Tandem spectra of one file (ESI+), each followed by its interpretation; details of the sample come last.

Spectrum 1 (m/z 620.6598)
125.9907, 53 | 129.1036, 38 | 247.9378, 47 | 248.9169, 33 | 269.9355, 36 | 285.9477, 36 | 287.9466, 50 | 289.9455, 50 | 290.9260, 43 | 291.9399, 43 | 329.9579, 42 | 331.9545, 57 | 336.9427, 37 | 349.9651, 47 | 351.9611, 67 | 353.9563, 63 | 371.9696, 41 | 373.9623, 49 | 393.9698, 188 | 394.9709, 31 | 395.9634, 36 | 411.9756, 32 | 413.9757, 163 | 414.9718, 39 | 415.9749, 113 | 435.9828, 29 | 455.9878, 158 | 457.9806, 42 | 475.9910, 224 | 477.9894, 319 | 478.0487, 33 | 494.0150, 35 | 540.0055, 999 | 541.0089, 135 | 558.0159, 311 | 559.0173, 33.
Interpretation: Likely inorganic or metal-containing ion. Confidence 0.80. Retention 4.8 min.

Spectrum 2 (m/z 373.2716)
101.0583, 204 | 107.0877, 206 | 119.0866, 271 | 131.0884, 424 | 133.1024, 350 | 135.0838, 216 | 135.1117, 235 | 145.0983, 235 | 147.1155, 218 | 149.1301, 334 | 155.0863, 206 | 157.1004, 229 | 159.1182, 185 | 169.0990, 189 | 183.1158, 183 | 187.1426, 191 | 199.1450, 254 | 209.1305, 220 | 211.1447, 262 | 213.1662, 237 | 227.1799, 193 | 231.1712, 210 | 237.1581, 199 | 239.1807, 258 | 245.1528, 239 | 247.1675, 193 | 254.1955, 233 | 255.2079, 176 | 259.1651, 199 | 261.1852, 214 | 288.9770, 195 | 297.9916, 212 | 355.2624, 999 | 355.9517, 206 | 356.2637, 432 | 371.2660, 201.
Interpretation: Ion formula C24H37O3+; adduct and structure open. Some main peaks are unassigned, so the spectrum may be mixed. Retention 6.0 min.

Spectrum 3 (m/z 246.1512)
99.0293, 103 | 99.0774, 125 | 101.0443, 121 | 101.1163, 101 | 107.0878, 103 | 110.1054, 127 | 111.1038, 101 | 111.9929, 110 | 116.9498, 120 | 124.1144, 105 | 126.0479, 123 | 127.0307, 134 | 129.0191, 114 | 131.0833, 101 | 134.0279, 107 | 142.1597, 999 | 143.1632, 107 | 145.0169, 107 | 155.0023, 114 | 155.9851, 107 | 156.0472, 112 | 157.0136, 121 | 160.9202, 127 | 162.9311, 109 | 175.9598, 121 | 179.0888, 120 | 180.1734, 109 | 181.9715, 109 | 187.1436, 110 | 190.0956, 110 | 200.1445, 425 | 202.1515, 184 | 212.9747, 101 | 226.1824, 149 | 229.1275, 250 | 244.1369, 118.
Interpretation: Tentative composition C12H24NO2S+. This scan alone may not settle the call. Some main peaks are unassigned, so the spectrum may be mixed. Retention 6.0 min.

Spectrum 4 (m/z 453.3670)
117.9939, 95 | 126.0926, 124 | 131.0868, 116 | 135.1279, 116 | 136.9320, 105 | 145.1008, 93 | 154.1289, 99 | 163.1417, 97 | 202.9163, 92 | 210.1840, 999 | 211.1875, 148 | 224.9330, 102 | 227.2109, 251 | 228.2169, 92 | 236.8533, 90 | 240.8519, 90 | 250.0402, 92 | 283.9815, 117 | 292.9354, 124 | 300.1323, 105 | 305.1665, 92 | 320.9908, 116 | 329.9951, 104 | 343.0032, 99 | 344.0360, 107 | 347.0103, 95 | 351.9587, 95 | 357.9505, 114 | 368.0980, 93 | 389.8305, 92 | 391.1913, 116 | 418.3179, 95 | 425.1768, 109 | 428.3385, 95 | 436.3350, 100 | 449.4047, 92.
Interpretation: Tentative composition C26H49N2O4+. Retention 7.6 min.

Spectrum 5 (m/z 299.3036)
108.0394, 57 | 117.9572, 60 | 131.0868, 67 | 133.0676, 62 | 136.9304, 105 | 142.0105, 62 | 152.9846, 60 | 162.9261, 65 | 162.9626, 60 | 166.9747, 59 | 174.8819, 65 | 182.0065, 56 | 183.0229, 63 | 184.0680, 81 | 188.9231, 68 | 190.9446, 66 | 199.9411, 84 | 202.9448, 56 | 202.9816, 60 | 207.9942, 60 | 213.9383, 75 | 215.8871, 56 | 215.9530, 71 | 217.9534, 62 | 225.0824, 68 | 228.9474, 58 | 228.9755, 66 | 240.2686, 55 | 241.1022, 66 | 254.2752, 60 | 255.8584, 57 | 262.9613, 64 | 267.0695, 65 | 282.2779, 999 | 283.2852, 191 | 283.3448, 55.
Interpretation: Precursor loses NH3 to 282.2779. Tentative formulas, best first: C18H39N2O+ 0.37. Retention 8.6 min.

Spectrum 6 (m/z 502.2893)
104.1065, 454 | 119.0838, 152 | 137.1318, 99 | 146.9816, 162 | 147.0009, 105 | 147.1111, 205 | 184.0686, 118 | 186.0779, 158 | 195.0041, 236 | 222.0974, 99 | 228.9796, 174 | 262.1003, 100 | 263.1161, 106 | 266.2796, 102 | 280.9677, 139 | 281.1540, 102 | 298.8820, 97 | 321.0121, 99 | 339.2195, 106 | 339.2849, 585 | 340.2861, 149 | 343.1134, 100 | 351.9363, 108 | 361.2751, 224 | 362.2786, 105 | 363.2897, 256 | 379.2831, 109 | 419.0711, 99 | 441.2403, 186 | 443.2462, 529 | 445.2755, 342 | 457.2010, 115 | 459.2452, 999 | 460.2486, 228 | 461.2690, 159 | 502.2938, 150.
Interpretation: Tentative composition C23H46NNaO7P+. Likely class: Glycerophospholipids. Confidence 0.84. Retention 8.9 min.
Assigned peaks: 104.1065 C5H14NO+; 137.1318 C10H17+; 146.9816 C2H5NaO4P+; 339.2849 C19H40NaO3+ (C4H6NO4P lost); 379.2831 C21H40NaO4+ (C2H6NO3P lost); 441.2403 C21H39NaO6P+ (C2H7NO lost); 459.2452 C21H41NaO7P+ (C2H5N lost); 461.2690 C23H42O7P+ (H4NNa lost); 502.2938 C23H46NNaO7P+ precursor

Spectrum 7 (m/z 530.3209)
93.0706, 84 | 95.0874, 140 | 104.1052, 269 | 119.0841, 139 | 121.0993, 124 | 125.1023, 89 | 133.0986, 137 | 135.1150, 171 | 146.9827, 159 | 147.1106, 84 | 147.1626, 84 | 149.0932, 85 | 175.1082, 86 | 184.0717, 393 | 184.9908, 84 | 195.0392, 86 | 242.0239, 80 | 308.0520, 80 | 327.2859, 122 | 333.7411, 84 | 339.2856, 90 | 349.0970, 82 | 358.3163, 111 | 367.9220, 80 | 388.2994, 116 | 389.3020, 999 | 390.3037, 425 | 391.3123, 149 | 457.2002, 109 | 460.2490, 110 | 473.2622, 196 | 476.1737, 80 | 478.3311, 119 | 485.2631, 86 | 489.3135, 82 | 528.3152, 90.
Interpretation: Tentative composition C27H49NO7P+. Likely class: Glycerophospholipids. Confidence 0.76. Retention 8.9 min.
Assigned peaks: 93.0706 C7H9+; 119.0841 C9H11+; 146.9827 C4H4O4P+; 388.2994 C21H43NO3P+ (C6H6O4 lost); 389.3020 C25H41O3+ (C2H8NO4P lost); 473.2622 C24H42O7P+ (C3H7N lost); 485.2631 C25H42O7P+ (C2H7N lost)

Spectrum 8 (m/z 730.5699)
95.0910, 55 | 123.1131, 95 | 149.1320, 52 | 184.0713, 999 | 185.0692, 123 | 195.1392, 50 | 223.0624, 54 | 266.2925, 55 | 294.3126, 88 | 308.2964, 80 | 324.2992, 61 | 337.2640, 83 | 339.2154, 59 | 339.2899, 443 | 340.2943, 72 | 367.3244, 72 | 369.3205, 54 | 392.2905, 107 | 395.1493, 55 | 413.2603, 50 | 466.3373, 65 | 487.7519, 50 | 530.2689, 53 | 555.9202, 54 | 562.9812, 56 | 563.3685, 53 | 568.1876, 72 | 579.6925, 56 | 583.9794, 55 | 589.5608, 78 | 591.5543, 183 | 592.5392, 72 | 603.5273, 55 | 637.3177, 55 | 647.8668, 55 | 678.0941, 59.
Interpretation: Tentative composition C41H81NO7P+. Confidence 0.59. Retention 9.8 min.
Assigned peaks: 149.1320 C11H17+; 185.0692 C8H11NO4+•; 294.3126 C20H40N+; 308.2964 C20H38NO+; 339.2899 C21H39O3+; 392.2905 C20H43NO4P+; 592.5392 C34H75NO4P+ (C7H6O3 lost)

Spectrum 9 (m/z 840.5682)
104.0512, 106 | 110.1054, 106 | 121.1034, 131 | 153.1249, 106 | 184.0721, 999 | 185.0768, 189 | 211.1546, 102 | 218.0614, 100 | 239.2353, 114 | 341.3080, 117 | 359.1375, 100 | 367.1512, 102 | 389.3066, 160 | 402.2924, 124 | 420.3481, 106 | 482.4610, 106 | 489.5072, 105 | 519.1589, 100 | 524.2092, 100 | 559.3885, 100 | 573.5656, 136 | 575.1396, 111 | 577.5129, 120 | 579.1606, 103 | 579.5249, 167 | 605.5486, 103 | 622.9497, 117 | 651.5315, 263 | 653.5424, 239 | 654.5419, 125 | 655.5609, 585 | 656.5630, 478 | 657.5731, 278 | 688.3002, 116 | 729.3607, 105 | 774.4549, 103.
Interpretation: Tentative composition C46H83NO10P+. Confidence 0.59. Retention 9.9 min.
Assigned peaks: 218.0614 C15H8NO+; 239.2353 C16H31O+; 341.3080 C24H39N+•; 359.1375 C20H24O4P+; 420.3481 C26H46NO3+; 559.3885 C34H56O4P+; 605.5486 C39H73O4+; 656.5630 C42H74NO4+ (C4H9O6P lost)

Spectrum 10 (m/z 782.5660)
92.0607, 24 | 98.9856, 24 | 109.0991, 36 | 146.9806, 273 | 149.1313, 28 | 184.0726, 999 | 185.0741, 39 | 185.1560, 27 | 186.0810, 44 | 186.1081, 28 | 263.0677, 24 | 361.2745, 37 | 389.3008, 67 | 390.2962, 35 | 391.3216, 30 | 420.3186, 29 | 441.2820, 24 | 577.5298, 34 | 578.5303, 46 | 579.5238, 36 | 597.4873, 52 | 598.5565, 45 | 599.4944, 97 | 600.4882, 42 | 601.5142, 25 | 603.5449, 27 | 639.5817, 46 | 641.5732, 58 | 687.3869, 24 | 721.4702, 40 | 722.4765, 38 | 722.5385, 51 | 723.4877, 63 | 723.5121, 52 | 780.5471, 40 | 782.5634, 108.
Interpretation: A weak lead: PC 36:4, C44H80NO8P, [M+H]+. Confidence 0.69. Retention 10.3 min.
Assigned peaks: 598.5565 C40H72NO2+ (C4H9O6P lost); 782.5634 C44H81NO8P+ precursor

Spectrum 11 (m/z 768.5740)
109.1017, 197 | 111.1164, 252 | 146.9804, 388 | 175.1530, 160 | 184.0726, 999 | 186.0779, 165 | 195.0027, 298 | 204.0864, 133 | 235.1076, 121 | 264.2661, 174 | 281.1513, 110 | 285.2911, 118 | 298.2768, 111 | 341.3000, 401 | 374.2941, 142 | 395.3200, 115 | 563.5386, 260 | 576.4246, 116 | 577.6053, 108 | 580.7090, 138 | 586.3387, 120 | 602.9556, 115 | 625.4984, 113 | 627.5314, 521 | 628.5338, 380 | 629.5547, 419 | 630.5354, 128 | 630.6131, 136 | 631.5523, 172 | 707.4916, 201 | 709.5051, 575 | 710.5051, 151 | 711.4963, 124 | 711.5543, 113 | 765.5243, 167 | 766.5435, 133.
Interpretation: Low-mass fragments fit 111.1164 C8H15+, 109.1017 C8H13+. Retention 10.4 min.

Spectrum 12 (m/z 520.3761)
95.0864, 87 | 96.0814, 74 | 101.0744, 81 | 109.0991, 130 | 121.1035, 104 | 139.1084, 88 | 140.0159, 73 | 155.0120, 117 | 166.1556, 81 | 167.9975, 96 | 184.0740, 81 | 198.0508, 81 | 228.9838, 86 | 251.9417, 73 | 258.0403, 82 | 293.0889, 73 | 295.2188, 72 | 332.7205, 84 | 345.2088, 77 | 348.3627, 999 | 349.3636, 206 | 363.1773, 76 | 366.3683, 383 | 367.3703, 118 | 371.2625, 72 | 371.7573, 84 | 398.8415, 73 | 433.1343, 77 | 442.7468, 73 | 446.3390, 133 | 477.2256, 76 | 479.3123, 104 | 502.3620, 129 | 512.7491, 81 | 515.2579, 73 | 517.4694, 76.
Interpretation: Likely the lipid LPE O-22:2 (C27H54NO6P, [M+H]+). Confidence 0.76. Retention 10.5 min.
Assigned peaks: 95.0864 C7H11+; 96.0814 C6H10N+; 198.0508 C5H13NO5P+; 348.3627 C24H46N+ (C3H9O6P lost); 446.3390 C24H49NO4P+ (C3H6O2 lost); 502.3620 C27H53NO5P+ (H2O lost)

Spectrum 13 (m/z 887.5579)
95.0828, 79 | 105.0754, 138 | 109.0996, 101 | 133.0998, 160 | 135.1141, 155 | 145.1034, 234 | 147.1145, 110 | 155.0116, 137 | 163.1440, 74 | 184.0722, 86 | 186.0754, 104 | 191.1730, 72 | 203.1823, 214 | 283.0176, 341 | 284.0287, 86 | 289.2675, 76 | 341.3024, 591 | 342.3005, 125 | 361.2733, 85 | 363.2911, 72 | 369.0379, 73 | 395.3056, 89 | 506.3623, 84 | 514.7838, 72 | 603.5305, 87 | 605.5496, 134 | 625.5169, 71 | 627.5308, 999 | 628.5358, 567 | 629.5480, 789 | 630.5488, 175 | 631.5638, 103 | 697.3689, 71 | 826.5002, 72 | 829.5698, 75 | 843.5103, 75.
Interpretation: A weak lead: PI 38:4, C47H83O13P, [M+H]+. Confidence 0.64. Retention 10.6 min.
Assigned peaks: 133.0998 C10H13+; 341.3024 C21H41O3+; 361.2733 C23H37O3+; 363.2911 C23H39O3+; 603.5305 C39H71O4+; 605.5496 C39H73O4+; 627.5308 C41H71O4+; 629.5480 C41H73O4+; 631.5638 C41H75O4+

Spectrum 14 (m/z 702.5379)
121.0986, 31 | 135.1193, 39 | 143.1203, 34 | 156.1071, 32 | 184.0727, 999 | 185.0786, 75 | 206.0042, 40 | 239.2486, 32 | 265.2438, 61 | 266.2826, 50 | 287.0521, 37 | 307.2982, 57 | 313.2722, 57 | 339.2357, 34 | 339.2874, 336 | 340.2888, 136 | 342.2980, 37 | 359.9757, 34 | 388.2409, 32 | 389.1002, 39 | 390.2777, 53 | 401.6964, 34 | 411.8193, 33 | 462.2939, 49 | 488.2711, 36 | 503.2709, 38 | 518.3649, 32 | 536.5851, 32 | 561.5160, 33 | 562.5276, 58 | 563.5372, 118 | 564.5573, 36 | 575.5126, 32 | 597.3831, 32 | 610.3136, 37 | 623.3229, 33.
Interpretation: Tentative composition C39H77NO7P+. This scan alone may not settle the call. Confidence 0.63. Retention 10.6 min.
Assigned peaks: 266.2826 C18H36N+; 307.2982 C21H39O+; 313.2722 C19H37O3+; 339.2874 C21H39O3+; 390.2777 C20H41NO4P+; 462.2939 C23H45NO6P+; 562.5276 C33H73NO3P+ (C6H4O4 lost); 563.5372 C37H71O3+ (C2H6NO4P lost)

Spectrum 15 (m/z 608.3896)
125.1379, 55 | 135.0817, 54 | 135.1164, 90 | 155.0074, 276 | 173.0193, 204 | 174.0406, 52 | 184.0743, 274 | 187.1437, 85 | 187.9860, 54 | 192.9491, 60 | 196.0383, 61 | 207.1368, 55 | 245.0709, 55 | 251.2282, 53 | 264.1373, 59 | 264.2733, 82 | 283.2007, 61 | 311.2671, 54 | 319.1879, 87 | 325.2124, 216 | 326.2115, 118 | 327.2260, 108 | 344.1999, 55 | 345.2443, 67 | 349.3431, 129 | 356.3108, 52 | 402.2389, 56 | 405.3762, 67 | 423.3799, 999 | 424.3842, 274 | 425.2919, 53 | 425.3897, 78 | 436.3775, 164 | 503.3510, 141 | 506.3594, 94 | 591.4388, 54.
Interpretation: A weak lead: LPS 24:1, C30H58NO9P, [M+H]+. Confidence 0.58. Retention 10.9 min.
Assigned peaks: 135.1164 C10H15+; 173.0193 C3H10O6P+; 174.0406 C6H8NO5+; 207.1368 C13H19O2+; 283.2007 C13H32O4P+; 319.1879 C19H27O4+; 325.2124 C15H34O5P+; 326.2115 C21H28NO2+; 344.1999 C17H31NO4P+; 349.3431 C24H45O+; 402.2389 C20H37NO5P+; 423.3799 C27H51O3+ (C3H8NO6P lost); 436.3775 C27H50NO3+ (C3H9O6P lost); 503.3510 C27H52O6P+ (C3H7NO3 lost); 506.3594 C26H53NO6P+ (C4H6O3 lost)

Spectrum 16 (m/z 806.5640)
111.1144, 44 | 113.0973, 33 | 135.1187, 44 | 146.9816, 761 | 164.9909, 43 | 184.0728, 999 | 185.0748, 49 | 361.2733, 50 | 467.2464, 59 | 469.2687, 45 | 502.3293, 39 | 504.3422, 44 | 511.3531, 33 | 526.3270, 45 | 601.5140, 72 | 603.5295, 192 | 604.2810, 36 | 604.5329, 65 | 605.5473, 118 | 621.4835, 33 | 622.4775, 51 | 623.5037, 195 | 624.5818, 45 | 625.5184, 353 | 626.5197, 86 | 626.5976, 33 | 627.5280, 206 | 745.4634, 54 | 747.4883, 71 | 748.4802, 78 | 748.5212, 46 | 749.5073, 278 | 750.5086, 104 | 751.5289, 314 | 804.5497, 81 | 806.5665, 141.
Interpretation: A weak lead: PC 38:6, C46H80NO8P, [M+H]+. Confidence 0.60. Retention 11.0 min.
Assigned peaks: 361.2733 C23H37O3+; 469.2687 C25H42O6P+; 504.3422 C26H51NO6P+; 526.3270 C28H49NO6P+; 605.5473 C39H73O4+; 748.5212 C43H75NO7P+ (C3H6O lost); 749.5073 C43H74O8P+ (C3H7N lost); 751.5289 C43H76O8P+ (C3H5N lost); 806.5665 C46H81NO8P+ precursor

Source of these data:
Source: Mus musculus
Instrument: maXis
Preparation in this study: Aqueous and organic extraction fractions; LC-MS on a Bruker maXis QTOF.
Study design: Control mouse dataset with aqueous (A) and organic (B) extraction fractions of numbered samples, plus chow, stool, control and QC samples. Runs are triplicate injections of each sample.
This injection: extract: aqueous
Data set: Mouse dataset
